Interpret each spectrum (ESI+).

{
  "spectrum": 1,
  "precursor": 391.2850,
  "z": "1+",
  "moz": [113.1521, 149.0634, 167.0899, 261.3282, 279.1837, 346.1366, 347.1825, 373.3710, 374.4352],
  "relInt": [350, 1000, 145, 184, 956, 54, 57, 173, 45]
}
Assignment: Tentative composition C24H39O4+. Much of the strong signal is not assigned to this ion. tR 1.2 min.

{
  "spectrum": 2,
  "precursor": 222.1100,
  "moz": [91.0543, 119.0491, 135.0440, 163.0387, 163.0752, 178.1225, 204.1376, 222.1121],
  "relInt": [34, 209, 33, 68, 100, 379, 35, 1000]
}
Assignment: C12H16NO3+; most likely C12H15NO3 as [M+H]+. No structure assigned. Estimated probability 0.87. tR 0.9 min.
Peaks: 91.0543 = C7H7+ loss of C5H9NO3 | 119.0491 = C8H7O+ loss of C4H9NO2 | 135.0440 = C8H7O2+ loss of C4H9NO | 163.0387 = C9H7O3+ loss of C3H9N | 163.0752 = C10H11O2+ loss of C2H5NO | 178.1225 = C11H16NO+ loss of CO2 | 222.1121 = precursor

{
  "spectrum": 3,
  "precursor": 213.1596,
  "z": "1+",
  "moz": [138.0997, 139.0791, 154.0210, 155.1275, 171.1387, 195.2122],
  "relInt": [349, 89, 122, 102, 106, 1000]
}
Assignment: Composition C11H21N2O2+; not identified further. A better scan would help confirm this. Much of the strong signal is not assigned to this ion. tR 1.0 min.

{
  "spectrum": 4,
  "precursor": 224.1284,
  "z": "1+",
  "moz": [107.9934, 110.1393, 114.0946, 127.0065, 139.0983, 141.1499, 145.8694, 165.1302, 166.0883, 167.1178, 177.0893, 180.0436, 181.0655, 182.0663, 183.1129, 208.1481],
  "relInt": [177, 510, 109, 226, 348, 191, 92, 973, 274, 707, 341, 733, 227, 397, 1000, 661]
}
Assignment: Tentative composition C12H18NO3+. A better scan would help confirm this. Much of the strong signal is not assigned to this ion. tR 0.7 min.

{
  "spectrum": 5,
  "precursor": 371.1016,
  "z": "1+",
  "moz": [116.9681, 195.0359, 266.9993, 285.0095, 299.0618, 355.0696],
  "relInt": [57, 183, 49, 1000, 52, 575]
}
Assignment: Reads as siloxane background ion. Estimated probability 0.95. tR 0.1 min.

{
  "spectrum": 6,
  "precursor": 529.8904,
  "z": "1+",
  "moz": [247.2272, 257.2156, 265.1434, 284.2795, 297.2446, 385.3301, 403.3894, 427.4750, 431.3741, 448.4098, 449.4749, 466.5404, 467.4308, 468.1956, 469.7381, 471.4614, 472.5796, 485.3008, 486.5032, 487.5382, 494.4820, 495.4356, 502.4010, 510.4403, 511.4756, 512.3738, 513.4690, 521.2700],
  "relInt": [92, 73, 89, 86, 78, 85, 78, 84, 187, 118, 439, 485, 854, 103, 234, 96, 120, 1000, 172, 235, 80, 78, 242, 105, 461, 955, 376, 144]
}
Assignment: Reads as inorganic or metal-containing ion. A better scan would help confirm this. Estimated probability 0.78. tR 0.2 min.

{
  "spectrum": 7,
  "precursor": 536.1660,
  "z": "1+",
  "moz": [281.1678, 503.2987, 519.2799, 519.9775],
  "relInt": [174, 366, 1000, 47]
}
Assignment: Reads as siloxane background ion. A better scan would help confirm this. Estimated probability 0.93. tR 1.2 min.

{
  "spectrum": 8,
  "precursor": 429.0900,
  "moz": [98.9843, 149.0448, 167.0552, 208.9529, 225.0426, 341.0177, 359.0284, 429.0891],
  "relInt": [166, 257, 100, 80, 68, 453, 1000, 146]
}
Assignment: Reads as siloxane background ion. Estimated probability 0.95. tR 0.4 min.

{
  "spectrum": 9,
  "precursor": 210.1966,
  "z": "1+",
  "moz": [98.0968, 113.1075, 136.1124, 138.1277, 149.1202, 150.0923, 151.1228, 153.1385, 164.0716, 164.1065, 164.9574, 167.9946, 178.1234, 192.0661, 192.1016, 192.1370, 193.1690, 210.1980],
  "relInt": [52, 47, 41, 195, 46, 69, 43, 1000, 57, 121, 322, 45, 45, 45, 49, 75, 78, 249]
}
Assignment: C12H24N3+; most likely C12H23N3 as [M+H]+. No structure assigned. A better scan would help confirm this. Estimated probability 0.78. tR 0.3 min.
Peaks: 98.0968 = C6H12N+ loss of C6H12N2 | 113.1075 = C6H13N2+ loss of C6H11N | 136.1124 = C9H14N+ loss of C3H10N2 | 138.1277 = C9H16N+ loss of C3H8N2 | 151.1228 = C9H15N2+ loss of C3H9N | 153.1385 = C9H17N2+ loss of C3H7N | 193.1690 = C12H21N2+ loss of NH3 | 210.1980 = precursor

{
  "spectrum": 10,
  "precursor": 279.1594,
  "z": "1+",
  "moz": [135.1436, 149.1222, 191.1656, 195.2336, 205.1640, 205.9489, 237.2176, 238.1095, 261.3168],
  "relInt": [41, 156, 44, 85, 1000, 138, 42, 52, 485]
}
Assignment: Tentative composition C16H23O4+. A better scan would help confirm this. Much of the strong signal is not assigned to this ion. tR 0.4 min.

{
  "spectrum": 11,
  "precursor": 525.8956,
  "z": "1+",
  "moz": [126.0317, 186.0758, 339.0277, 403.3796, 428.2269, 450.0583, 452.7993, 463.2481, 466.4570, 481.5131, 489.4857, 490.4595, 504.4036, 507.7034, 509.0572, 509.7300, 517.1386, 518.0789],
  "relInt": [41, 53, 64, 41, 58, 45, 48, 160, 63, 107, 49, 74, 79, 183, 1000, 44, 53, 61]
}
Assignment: Reads as inorganic or metal-containing ion. A better scan would help confirm this. Estimated probability 0.78. tR 0.3 min.

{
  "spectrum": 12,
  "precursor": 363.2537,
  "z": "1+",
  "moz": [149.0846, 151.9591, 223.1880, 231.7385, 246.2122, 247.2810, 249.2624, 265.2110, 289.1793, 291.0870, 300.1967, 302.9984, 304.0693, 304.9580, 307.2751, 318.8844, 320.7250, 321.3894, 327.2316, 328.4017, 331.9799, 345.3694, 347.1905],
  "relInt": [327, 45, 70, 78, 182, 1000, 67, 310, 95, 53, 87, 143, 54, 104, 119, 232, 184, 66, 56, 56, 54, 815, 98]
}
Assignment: Tentative composition C22H35O4+. A better scan would help confirm this. Much of the strong signal is not assigned to this ion. tR 0.6 min.

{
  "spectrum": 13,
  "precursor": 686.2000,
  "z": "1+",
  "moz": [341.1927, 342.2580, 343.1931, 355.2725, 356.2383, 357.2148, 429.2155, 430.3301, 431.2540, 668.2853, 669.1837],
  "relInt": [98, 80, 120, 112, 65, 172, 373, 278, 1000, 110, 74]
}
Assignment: Reads as siloxane background ion. A better scan would help confirm this. Estimated probability 0.93. tR 0.9 min.

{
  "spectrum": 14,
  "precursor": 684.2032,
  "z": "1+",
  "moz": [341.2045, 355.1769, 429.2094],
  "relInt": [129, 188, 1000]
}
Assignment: Reads as siloxane background ion. A better scan would help confirm this. Estimated probability 0.93. tR 0.3 min.

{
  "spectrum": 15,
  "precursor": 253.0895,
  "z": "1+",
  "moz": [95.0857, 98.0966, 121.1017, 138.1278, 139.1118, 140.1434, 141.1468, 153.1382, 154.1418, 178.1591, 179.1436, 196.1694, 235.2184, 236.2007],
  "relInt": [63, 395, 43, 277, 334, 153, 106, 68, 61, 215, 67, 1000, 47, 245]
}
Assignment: Fragments with one fitting formula: 95.0857 C7H11+. tR 0.5 min.

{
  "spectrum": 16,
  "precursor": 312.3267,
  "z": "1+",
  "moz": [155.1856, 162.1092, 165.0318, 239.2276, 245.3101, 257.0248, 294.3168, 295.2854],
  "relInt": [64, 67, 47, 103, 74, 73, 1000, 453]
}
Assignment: Tentative composition C20H42NO+. Estimated probability 0.76. tR 1.0 min.
Peaks: 294.3168 = C20H40N+ loss of H2O

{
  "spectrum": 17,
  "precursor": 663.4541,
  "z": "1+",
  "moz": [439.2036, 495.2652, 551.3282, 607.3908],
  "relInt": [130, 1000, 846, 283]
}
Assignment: Likely Tris(2,4-di-tert-butylphenyl)phosphate, CC(C)(C)c1ccc(OP(=O)(Oc2ccc(C(C)(C)C)cc2C(C)(C)C)Oc2ccc(C(C)(C)C)cc2C(C)(C)C)c(C(C)(C)C)c1 (C42H63O4P, [M+H]+). Class: Organic phosphoric acids and derivatives. Estimated probability 0.80. tR 0.2 min.
Candidates for C42H63O4P [M+H]+, with the chance of each: Tris(2,4-di-tert-butylphenyl)phosphate, CC(C)(C)c1ccc(OP(=O)(Oc2ccc(C(C)(C)C)cc2C(C)(C)C)Oc2ccc(C(C)(C)C)cc2C(C)(C)C)c(C(C)(C)C)c1, p=80% | tris(3,5-ditert-butylphenyl) phosphate, CC(C)(C)c1cc(OP(=O)(Oc2cc(C(C)(C)C)cc(C(C)(C)C)c2)Oc2cc(C(C)(C)C)cc(C(C)(C)C)c2)cc(C(C)(C)C)c1, p=4% | something else, p=16%
Peaks: 439.2036 = C26H32O4P+ | 495.2652 = C30H40O4P+ loss of C12H24 | 551.3282 = C34H48O4P+ loss of C8H16 | 607.3908 = C38H56O4P+ loss of C4H8

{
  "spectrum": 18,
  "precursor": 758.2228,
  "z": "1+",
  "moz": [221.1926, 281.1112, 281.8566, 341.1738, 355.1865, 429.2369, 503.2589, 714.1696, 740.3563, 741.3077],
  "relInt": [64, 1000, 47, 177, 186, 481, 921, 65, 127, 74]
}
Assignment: Reads as siloxane background ion. A better scan would help confirm this. Estimated probability 0.93. tR 0.5 min.

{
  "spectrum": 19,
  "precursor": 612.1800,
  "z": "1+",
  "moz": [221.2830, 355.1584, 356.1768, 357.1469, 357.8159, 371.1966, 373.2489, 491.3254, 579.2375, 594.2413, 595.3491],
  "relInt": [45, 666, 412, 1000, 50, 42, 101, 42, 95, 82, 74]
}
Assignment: Reads as siloxane background ion. A better scan would help confirm this. Estimated probability 0.80. tR 0.4 min.

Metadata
Sample origin: Homo sapiens
Mass spectrometer: LTQ Orbitrap Velos
Material: primary human airway epithelial cells
Time: 12 h
Method: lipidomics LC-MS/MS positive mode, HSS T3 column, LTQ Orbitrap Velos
Treatment: mock infection
Title: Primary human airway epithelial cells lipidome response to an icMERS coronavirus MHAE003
